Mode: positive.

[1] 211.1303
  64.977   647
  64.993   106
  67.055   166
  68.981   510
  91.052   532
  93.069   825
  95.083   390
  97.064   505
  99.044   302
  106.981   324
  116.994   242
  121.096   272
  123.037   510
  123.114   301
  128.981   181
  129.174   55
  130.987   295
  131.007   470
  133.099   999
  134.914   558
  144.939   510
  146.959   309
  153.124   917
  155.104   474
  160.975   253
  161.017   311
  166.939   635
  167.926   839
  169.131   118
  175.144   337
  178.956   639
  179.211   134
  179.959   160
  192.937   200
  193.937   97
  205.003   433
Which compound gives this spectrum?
Best ion formula, uncertain: C10H20NaO3+. The call may need more than this one scan. Much of the strong signal is not assigned to this ion. Observed at 821 s.

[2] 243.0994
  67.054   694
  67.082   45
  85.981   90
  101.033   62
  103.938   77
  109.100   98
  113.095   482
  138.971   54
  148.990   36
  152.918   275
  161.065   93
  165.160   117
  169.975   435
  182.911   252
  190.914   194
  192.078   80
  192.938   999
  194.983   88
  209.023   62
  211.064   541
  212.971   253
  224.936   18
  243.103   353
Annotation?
Best ion formula, uncertain: C13H16NaO3+. Another ion of the same compound would help confirm this. Much of the strong signal is not assigned to this ion. Observed at 834 s.

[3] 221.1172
  55.052   51
  57.033   210 [C3H5O+ (loss of C10H12O2)]
  59.930   24
  77.036   14
  84.959   32
  90.975   13
  93.069   27
  101.062   45
  105.033   999 [C7H5O+ (loss of C6H12O2)]
  114.971   27
  119.087   89 [C9H11+ (loss of C4H6O3)]
  121.101   22
  123.045   74 [C7H7O2+ (loss of C6H10O)]
  141.006   29
  146.068   42
  158.968   40
  161.097   378 [C11H13O+ (loss of C2H4O2)]
  162.098   27
  163.076   215 [C10H11O2+ (loss of C3H6O)]
  171.011   39
  175.050   56
  175.105   61
  188.984   87
  189.010   12
  202.969   40
  216.043   23
  221.118   91 [C13H17O3+ precursor]
Which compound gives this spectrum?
Likely formula C13H16O3 ([M+H]+, ion C13H17O3+). Observed at 837 s.

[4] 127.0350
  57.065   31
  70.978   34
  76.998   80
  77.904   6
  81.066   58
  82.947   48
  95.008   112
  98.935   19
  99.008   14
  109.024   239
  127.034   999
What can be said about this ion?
Mass differences fit H2O to 109.024, CH4O to 95.008. Observed at 837 s.

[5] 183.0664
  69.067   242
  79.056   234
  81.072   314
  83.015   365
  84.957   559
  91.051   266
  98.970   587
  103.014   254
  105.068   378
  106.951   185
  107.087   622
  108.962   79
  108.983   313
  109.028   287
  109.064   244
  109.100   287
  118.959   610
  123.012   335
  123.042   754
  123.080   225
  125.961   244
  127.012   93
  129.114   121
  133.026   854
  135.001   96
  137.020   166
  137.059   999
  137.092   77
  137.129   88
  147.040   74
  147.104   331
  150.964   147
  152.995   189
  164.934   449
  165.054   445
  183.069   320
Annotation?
Likely formula C9H10O4 ([M+H]+, ion C9H11O4+). Much of the strong signal is not assigned to this ion. Observed at 838 s.

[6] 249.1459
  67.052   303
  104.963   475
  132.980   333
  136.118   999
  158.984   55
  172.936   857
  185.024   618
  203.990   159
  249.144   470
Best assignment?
Best ion formula, uncertain: C13H22NaO3+. This scan alone may not settle the call. Much of the strong signal is not assigned to this ion. Observed at 844 s.

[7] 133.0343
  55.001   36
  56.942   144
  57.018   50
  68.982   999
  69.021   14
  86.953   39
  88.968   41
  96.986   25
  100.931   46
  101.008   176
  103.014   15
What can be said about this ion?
Likely magnesium adduct ion: MgC3H9O4+. Observed at 844 s.

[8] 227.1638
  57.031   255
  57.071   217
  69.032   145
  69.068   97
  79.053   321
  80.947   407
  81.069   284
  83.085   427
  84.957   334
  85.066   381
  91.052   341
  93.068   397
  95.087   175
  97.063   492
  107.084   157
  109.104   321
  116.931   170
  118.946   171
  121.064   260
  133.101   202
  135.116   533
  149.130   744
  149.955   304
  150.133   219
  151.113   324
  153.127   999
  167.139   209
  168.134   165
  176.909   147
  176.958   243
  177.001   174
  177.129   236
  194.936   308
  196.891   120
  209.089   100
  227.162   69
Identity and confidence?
Best ion formula, uncertain: C13H23O3+. Much of the strong signal is not assigned to this ion. Observed at 844 s.

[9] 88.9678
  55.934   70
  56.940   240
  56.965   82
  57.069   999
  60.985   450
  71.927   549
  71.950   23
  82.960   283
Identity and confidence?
Likely inorganic or metal-containing ion. This scan alone may not settle the call. Observed at 849 s.

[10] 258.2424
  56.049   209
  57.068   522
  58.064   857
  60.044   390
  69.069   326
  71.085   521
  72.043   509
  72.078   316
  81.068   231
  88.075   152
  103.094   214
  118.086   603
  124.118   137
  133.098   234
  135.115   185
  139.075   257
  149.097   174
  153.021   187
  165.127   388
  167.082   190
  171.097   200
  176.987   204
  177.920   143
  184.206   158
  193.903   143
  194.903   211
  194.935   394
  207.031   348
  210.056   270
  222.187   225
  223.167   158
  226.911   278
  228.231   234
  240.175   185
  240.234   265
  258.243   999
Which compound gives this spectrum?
Best ion formula, uncertain: C15H32NO2+. Much of the strong signal is not assigned to this ion. Observed at 850 s.

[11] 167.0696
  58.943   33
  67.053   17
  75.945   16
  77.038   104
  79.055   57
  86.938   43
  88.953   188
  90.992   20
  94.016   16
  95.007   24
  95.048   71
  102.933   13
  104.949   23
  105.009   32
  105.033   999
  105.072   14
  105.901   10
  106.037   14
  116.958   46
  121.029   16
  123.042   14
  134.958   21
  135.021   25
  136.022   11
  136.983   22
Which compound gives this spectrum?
Formula candidates: C9H11O3+, score 0.51. If right, neutral C9H10O3, [M+H]+. Assuming C9H11O3+: fragment formulas: 105.033 C7H5O+, 95.048 C6H7O+, 79.055 C6H7+, 77.038 C6H5+. Observed at 853 s.

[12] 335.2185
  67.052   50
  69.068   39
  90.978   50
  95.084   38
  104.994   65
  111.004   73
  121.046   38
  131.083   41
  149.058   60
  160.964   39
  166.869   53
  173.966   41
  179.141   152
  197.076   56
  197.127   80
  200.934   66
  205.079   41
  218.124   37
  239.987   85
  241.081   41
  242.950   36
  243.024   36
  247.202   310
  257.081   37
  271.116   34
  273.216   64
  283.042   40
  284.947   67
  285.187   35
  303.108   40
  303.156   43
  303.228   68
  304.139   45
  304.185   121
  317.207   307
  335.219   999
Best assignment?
Mass differences fit H2O to 317.207. Observed at 854 s.

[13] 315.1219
  57.066   50
  59.049   56 [C3H7O+]
  67.053   68 [C5H7+]
  88.975   26
  95.051   89 [C6H7O+]
  105.033   115 [C7H5O+]
  111.119   37
  123.113   24
  132.088   34
  147.012   78
  147.976   46
  149.059   999 [C9H9O2+ (loss of C9H10O3)]
  151.147   46
  153.124   44
  173.959   35
  185.093   85
  222.917   40
  223.066   19
  226.137   12
  237.078   13
  239.106   77 [C16H15O2+ (loss of C2H4O3)]
  243.103   34
  246.885   51
  248.825   26
  252.910   21
  269.121   62
  269.149   23
  269.242   13
  279.131   42
  280.928   86
  283.048   18
  283.082   65
  283.153   35
  297.230   30
  297.261   30
  297.308   22
What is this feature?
Likely formula C18H18O5 ([M+H]+, ion C18H19O5+). This scan alone may not settle the call. Observed at 856 s.
Ranked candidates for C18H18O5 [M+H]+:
  Diethylene glycol dibenzoate, O=C(OCCOCCOC(=O)c1ccccc1)c1ccccc1, p=0.30
  something else, p=0.70

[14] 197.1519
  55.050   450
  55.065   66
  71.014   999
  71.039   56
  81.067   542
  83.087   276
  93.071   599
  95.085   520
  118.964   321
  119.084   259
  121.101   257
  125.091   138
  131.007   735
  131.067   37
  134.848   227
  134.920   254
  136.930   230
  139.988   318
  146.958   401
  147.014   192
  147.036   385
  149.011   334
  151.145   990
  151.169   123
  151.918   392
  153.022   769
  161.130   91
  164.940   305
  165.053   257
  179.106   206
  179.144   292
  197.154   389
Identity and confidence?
Mass differences fit CH2O2 to 151.145. Observed at 856 s.

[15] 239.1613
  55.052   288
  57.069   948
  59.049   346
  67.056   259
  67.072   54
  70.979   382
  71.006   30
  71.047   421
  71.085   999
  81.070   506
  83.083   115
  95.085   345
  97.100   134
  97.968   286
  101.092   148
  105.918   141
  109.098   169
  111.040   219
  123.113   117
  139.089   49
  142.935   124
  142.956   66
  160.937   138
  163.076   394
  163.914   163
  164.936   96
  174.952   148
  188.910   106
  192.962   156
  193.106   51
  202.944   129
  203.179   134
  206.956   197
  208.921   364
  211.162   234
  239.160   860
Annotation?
Unassigned. Observed at 858 s.

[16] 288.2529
  55.040   47
  57.070   102 [C4H9+]
  60.081   59 [C3H10N+]
  70.065   39
  79.054   33
  83.086   14
  84.960   81
  86.097   46 [C5H12N+]
  88.075   999 [C4H10NO+]
  88.108   22
  106.085   421 [C4H12NO2+ (loss of C12H22O)]
  106.115   15
  107.088   17
  136.086   13
  137.133   29
  149.133   76 [C11H17+ (loss of C5H17NO3)]
  149.998   27
  169.045   15
  180.863   31
  182.899   44
  183.173   42
  185.177   16
  189.158   50
  197.087   11
  198.939   24
  210.042   47
  222.893   17
  225.981   18
  226.081   19
  227.199   542 [C14H27O2+ (loss of C2H7NO)]
  246.310   13
  253.176   17
  271.002   20
  279.218   19
  280.919   59
  288.250   283
What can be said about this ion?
Tentatively Lauryl diethanolamide, CCCCCCCCCCCC(=O)N(CCO)CCO or a related isomer (C16H33NO3, [M+H]+). Likely class: Fatty Acyls. Observed at 859 s.
Ranked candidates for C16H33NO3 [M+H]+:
  Lauryl diethanolamide, CCCCCCCCCCCC(=O)N(CCO)CCO, p=0.57
  2-(2-hydroxyethylamino)ethyl dodecanoate, CCCCCCCCCCCC(=O)OCCNCCO, p=0.06
  something else, p=0.37

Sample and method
Acquired on: 6545 Q-TOF LC/MS
Run type: blank
Project: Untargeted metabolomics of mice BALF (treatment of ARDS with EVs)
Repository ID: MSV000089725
